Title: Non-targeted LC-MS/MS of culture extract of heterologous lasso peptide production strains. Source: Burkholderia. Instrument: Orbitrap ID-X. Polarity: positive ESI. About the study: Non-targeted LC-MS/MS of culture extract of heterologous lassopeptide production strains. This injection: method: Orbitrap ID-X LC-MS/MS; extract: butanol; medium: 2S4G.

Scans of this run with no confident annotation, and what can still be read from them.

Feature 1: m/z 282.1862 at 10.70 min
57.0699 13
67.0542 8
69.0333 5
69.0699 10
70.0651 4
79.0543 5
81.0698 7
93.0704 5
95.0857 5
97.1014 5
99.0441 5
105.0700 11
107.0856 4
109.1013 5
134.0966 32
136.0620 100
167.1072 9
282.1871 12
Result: Best ion formula, uncertain: C19H24NO+. This ion alone may not settle the call.

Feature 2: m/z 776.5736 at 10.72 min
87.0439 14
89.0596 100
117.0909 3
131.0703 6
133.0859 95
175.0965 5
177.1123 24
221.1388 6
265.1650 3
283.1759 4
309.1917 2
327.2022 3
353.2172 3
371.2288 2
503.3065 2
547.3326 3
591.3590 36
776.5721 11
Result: Best ion formula, uncertain: C38H82NO14+. Class: Organooxygen compounds.
Ranked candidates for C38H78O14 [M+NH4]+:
- CCCCCCCCCCCCOCCOCCOCCOCCOCCOCCOCCOCCOCCOCCOCCOCCOCCO 0.42
- something else 0.58
Peaks:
- 87.0439 = C4H7O2+
- 89.0596 = C4H9O2+
- 131.0703 = C6H11O3+
- 133.0859 = C6H13O3+
- 175.0965 = C8H15O4+
- 177.1123 = C8H17O4+
- 221.1388 = C10H21O5+
- 591.3590 = C26H55O14+
- 776.5721 = precursor

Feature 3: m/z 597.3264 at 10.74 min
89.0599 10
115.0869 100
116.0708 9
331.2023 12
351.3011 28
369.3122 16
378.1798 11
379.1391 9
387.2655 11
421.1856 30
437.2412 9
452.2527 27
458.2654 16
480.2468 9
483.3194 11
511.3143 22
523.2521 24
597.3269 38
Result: Low-mass fragments fit 116.0708 C5H10NO2+, 115.0869 C5H11N2O+, 89.0599 C4H9O2+.

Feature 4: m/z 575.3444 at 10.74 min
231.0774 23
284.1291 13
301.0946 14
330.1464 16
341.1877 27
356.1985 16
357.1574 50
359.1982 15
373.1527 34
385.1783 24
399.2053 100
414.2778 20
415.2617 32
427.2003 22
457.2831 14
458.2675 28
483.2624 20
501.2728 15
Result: No confident match or formula.

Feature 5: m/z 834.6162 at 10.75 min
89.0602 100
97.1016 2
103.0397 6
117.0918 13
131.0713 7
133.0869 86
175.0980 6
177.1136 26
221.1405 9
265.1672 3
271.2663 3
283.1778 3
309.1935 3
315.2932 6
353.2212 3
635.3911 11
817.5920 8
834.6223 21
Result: [M+NH4]+ of C41H84O15; a weak lead is CCCCCCCCCCCCCOCCOCCOCCOCCOCCOCCOCCOCCOCCOCCOCCOCCOCCOCCO or something close to it. Class: Organooxygen compounds.
Ranked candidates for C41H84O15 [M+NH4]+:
- CCCCCCCCCCCCCOCCOCCOCCOCCOCCOCCOCCOCCOCCOCCOCCOCCOCCOCCO 0.37
- CC(C)CCCCCCCCCCOCCOCCOCCOCCOCCOCCOCCOCCOCCOCCOCCOCCOCCOCCO 0.05
- something else 0.58
Peaks:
- 89.0602 = C4H9O2+
- 103.0397 = C4H7O3+
- 117.0918 = C6H13O2+
- 131.0713 = C6H11O3+
- 133.0869 = C6H13O3+
- 817.5920 = C41H85O15+ (loss of NH3)
- 834.6223 = precursor

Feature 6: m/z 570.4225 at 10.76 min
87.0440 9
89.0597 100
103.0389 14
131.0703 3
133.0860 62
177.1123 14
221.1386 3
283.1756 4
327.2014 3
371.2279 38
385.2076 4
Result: Ion C28H60NO10+, likely [M+NH4]+ of C28H56O10; structure open. A better scan would help confirm this.
Ranked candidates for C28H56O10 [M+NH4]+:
- CCCCCCCCCCCCOC(=O)COCCOCCOCCOCCOCCOCCOCCO (in silico) 0.09
- CCCCCCCCCCCCOCCOCCOCCOCCOCCOCCOCCOCC(=O)O 0.04
- something else 0.87
Peaks:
- 87.0440 = C4H7O2+
- 89.0597 = C4H9O2+
- 103.0389 = C4H7O3+
- 133.0860 = C6H13O3+
- 177.1123 = C8H17O4+
- 371.2279 = C16H35O9+
- 385.2076 = C16H33O10+

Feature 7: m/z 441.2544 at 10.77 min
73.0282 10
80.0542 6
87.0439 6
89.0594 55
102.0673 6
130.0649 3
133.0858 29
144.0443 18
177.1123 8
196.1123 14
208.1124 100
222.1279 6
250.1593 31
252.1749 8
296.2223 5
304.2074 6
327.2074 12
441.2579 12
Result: Best ion formula, uncertain: C29H33N2O2+.
Peaks:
- 73.0282 = C3H5O2+
- 87.0439 = C4H7O2+
- 144.0443 = C9H6NO+
- 196.1123 = C14H14N+
- 208.1124 = C15H14N+
- 222.1279 = C16H16N+
- 250.1593 = C18H20N+
- 252.1749 = C18H22N+
- 304.2074 = C22H26N+
- 327.2074 = C20H27N2O2+
- 441.2579 = precursor

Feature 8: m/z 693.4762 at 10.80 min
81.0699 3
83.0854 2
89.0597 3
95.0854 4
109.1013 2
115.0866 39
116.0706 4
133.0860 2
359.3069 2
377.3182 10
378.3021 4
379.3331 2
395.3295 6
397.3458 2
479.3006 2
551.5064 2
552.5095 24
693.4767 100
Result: Composition C34H70NaO12+; not identified further. This ion alone may not settle the call.

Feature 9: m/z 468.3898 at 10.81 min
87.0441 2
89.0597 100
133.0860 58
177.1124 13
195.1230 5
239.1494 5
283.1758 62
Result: Ion C24H54NO7+, likely [M+NH4]+ of C24H50O7; structure open.
Ranked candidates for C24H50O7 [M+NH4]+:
- Hexaethylene glycol monododecyl ether, CCCCCCCCCCCCOCCOCCOCCOCCOCCOCCO 0.38
- CCCCCCCCCCC(C)OCCOCCOCCOCCOCCOCCO (in silico) 0.05
- something else 0.57
Peaks:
- 195.1230 = C8H19O5+
- 239.1494 = C10H23O6+
- 283.1758 = C12H27O7+

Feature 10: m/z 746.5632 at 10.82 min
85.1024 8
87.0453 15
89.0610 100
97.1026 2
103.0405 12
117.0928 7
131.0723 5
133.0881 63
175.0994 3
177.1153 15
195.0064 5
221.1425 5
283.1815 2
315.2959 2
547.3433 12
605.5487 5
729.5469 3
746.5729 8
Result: Best ion formula, uncertain: C37H80NO13+.

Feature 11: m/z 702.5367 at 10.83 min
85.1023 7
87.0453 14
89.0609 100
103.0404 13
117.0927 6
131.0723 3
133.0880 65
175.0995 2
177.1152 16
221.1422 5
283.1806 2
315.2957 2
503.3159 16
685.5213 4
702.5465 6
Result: Best ion formula, uncertain: C35H76NO12+.

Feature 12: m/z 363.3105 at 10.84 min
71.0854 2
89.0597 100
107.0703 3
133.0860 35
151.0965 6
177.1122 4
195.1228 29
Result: [M+H]+ of C20H42O5; a weak lead is 3,6,9,12-Tetraoxatetracosan-1-ol, CCCCCCCCCCCCOCCOCCOCCOCCO or something close to it. Class: Organooxygen compounds.
Ranked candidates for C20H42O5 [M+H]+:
- 3,6,9,12-Tetraoxatetracosan-1-ol, CCCCCCCCCCCCOCCOCCOCCOCCO 0.50
- 2-[2-[2-(2-dodecan-2-yloxyethoxy)ethoxy]ethoxy]ethanol, CCCCCCCCCCC(C)OCCOCCOCCOCCO 0.08
- something else 0.42
Peaks:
- 151.0965 = C6H15O4+
- 195.1228 = C8H19O5+

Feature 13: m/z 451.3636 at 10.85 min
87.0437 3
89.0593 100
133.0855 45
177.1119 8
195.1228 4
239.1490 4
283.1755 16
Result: [M+H]+ of C24H50O7; a weak lead is Hexaethylene glycol monododecyl ether, CCCCCCCCCCCCOCCOCCOCCOCCOCCOCCO or something close to it. Class: Organooxygen compounds.
Ranked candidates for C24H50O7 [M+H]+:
- Hexaethylene glycol monododecyl ether, CCCCCCCCCCCCOCCOCCOCCOCCOCCOCCO 0.55
- something else 0.45
Peaks:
- 195.1228 = C8H19O5+
- 283.1755 = C12H27O7+

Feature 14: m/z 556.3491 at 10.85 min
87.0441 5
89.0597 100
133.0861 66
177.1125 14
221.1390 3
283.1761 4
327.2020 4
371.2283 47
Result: Best ion formula, uncertain: C29H50NO9+.
Peaks:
- 87.0441 = C4H7O2+
- 89.0597 = C4H9O2+
- 133.0861 = C6H13O3+
- 177.1125 = C8H17O4+
- 283.1761 = C12H27O7+
- 371.2283 = C16H35O9+

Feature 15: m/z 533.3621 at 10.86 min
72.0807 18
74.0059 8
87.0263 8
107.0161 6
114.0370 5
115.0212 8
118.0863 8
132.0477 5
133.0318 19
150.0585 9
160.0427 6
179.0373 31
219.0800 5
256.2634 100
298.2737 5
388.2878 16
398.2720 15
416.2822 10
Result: Candidate ion formulas, none certain: C27H53N2O6S+ 0.79. Assuming C27H53N2O6S+: main product ions: 416.2822 C22H42NO4S+, 398.2720 C22H40NO3S+, 388.2878 C21H42NO3S+, 298.2737 C18H36NO2+, 256.2634 C16H34NO+, 179.0373 C6H11O4S+, 160.0427 C6H10NO2S+, 150.0585 C5H12NO2S+, 133.0318 C5H9O2S+, 132.0477 C5H10NOS+, 118.0863 C5H12NO2+, 115.0212 C5H7OS+, 114.0370 C5H8NS+, 107.0161 C3H7O2S+, 87.0263 C4H7S+, 74.0059 C2H4NS+, 72.0807 C4H10N+.

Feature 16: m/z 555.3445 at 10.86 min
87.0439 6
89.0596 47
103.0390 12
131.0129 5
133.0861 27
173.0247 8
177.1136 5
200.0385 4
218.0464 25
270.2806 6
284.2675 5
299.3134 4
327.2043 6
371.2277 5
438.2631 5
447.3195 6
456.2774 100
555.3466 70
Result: Low-mass fragments fit 133.0861 C6H13O3+, 103.0390 C4H7O3+, 89.0596 C4H9O2+, 87.0439 C4H7O2+. Commonly read as 133.0861 (polyethylene glycol unit), 89.0596 (polyethylene glycol unit), though other structures fit.

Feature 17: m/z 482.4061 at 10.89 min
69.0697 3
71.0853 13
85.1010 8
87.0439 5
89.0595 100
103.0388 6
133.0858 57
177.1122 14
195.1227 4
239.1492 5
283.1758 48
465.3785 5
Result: Ion C25H56NO7+, likely [M+NH4]+ of C25H52O7; structure open. Class: Organooxygen compounds.
Ranked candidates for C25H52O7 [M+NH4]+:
- CCCCCCCCCCCCCOCCOCCOCCOCCOCCOCCO 0.27
- CCCCCCCCCCCC(C)OCCOCCOCCOCCOCCOCCO (in silico) 0.08
- something else 0.65
Peaks:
- 71.0853 = C5H11+
- 85.1010 = C6H13+
- 87.0439 = C4H7O2+
- 103.0388 = C4H7O3+
- 195.1227 = C8H19O5+
- 239.1492 = C10H23O6+
- 283.1758 = C12H27O7+
- 465.3785 = C25H53O7+ (loss of NH3)

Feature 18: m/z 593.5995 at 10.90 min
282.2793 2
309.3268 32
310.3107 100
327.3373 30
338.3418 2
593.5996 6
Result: Likely CCCCCCCCCCCCCCCCCC(=O)NCCNC(=O)CCCCCCCCCCCCCCCCC or a close isomer (C38H76N2O2, [M+H]+). Class: Fatty Acyls.
Ranked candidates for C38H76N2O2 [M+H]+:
- CCCCCCCCCCCCCCCCCC(=O)NCCNC(=O)CCCCCCCCCCCCCCCCC 0.75
- something else 0.25
Peaks:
- 309.3268 = C20H41N2+
- 310.3107 = C20H40NO+
- 327.3373 = C20H43N2O+
- 593.5996 = precursor

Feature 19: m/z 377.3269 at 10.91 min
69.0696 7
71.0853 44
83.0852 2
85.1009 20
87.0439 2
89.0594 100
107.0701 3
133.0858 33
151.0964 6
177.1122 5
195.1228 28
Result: [M+H]+ of C21H44O5; a weak lead is 2-[2-[2-(2-tridecoxyethoxy)ethoxy]ethoxy]ethanol, CCCCCCCCCCCCCOCCOCCOCCOCCO or something close to it. Class: Organooxygen compounds.
Ranked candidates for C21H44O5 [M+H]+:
- 2-[2-[2-(2-tridecoxyethoxy)ethoxy]ethoxy]ethanol, CCCCCCCCCCCCCOCCOCCOCCOCCO 0.58
- something else 0.42
Peaks:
- 69.0696 = C5H9+
- 71.0853 = C5H11+
- 85.1009 = C6H13+
- 151.0964 = C6H15O4+
- 195.1228 = C8H19O5+

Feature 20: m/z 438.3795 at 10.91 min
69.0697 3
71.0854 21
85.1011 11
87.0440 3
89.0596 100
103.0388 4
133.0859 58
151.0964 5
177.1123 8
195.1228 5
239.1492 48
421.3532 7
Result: Ion C23H52NO6+, likely [M+NH4]+ of C23H48O6; structure open.
Ranked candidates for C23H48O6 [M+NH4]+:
- 2-[2-[2-[2-(2-tridecoxyethoxy)ethoxy]ethoxy]ethoxy]ethanol, CCCCCCCCCCCCCOCCOCCOCCOCCOCCO 0.13
- CCCCCCCCCCCC(C)OCCOCCOCCOCCOCCO (in silico) 0.08
- CCCCCCCC(CCCCC)OCCOCCOCCOCCOCCO 0.03
- something else 0.76
Peaks:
- 71.0854 = C5H11+
- 85.1011 = C6H13+
- 151.0964 = C6H15O4+
- 195.1228 = C8H19O5+
- 239.1492 = C10H23O6+
- 421.3532 = C23H49O6+ (loss of NH3)

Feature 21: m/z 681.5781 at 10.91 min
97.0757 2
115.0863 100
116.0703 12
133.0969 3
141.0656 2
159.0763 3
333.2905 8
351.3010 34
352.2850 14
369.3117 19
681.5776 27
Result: [M+H]+ of C40H76N2O6; a weak lead is CCCCCCCCCCCCCC(CC(=O)NC(CCCN)C(=O)O)OC(=O)CC(O)CCCCCCCC1CC1CCCCCC or something close to it.
Ranked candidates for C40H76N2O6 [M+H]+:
- CCCCCCCCCCCCCC(CC(=O)NC(CCCN)C(=O)O)OC(=O)CC(O)CCCCCCCC1CC1CCCCCC 0.19
- CCCCCCCCCCCCCC(CC(=O)NC(CCCN)C(=O)O)OC(=O)C(O)CCCCCCCCC1CC1CCCCCC 0.19
- something else 0.62
Peaks:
- 115.0863 = C5H11N2O+
- 116.0703 = C5H10NO2+
- 333.2905 = C21H37N2O+
- 351.3010 = C21H39N2O2+
- 352.2850 = C21H38NO3+
- 369.3117 = C21H41N2O3+
- 681.5776 = precursor

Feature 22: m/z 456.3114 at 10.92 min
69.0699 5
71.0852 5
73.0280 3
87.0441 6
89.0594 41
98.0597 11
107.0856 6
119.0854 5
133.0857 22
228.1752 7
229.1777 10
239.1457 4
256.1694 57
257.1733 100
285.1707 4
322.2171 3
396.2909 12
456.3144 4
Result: Best ion formula, uncertain: C28H42NO4+. A better scan would help confirm this.
Peaks:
- 69.0699 = C5H9+
- 71.0852 = C5H11+
- 87.0441 = C4H7O2+
- 98.0597 = C5H8NO+
- 107.0856 = C8H11+
- 119.0854 = C9H11+
- 228.1752 = C16H22N+
- 256.1694 = C17H22NO+
- 396.2909 = C26H38NO2+ (loss of C2H4O2)
- 456.3144 = precursor

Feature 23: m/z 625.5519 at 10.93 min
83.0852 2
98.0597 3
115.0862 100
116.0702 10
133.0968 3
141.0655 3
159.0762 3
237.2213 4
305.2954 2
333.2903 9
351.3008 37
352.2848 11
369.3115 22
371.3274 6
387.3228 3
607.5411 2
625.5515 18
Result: [M+H]+ of C37H72N2O5; a weak lead is CCCCCCCCCCCCCCCC(=O)OC(CCCCCCCCCCCCC)CC(=O)NC(CCCN)C(=O)O or something close to it. Class: Carboxylic acids and derivatives.
Ranked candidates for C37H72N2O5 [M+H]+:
- CCCCCCCCCCCCCCCC(=O)OC(CCCCCCCCCCCCC)CC(=O)NC(CCCN)C(=O)O 0.42
- CCCCCCCCCCCCCCCC(=O)OC(CCCCCCCC)CCCCCCC(=O)NC(CCCN)C(=O)O 0.04
- something else 0.54
Peaks:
- 115.0862 = C5H11N2O+
- 116.0702 = C5H10NO2+
- 237.2213 = C16H29O+
- 333.2903 = C21H37N2O+
- 351.3008 = C21H39N2O2+
- 352.2848 = C21H38NO3+
- 369.3115 = C21H41N2O3+
- 371.3274 = C21H43N2O3+
- 625.5515 = precursor

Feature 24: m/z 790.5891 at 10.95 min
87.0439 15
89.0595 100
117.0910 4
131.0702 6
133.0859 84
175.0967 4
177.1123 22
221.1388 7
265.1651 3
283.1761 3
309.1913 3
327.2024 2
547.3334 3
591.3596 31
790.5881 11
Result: Ion C39H84NO14+, likely [M+NH4]+ of C39H80O14; structure open. Class: Organooxygen compounds.
Ranked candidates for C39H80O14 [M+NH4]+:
- CCCCCCCCCCCCCOCCOCCOCCOCCOCCOCCOCCOCCOCCOCCOCCOCCOCCO 0.30
- CCCCCCCCCCCC(C)OCCOCCOCCOCCOCCOCCOCCOCCOCCOCCOCCOCCOCCO (in silico) 0.04
- CC(C)CCCCCCCCCCOCCOCCOCCOCCOCCOCCOCCOCCOCCOCCOCCOCCOCCO 0.04
- something else 0.62
Peaks:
- 87.0439 = C4H7O2+
- 89.0595 = C4H9O2+
- 117.0910 = C6H13O2+
- 131.0702 = C6H11O3+
- 133.0859 = C6H13O3+
- 175.0967 = C8H15O4+
- 177.1123 = C8H17O4+
- 221.1388 = C10H21O5+
- 591.3596 = C26H55O14+
- 790.5881 = precursor

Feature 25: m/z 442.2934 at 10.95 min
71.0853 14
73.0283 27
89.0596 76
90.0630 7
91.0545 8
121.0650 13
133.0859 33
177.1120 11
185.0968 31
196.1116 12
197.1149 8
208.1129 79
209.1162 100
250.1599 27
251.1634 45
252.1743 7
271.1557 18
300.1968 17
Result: Low-mass fragments fit 133.0859 C6H13O3+, 121.0650 C8H9O+, 91.0545 C7H7+, 89.0596 C4H9O2+, 73.0283 C3H5O2+, 71.0853 C5H11+. Commonly read as 133.0859 (polyethylene glycol unit), 89.0596 (polyethylene glycol unit), though other structures fit.
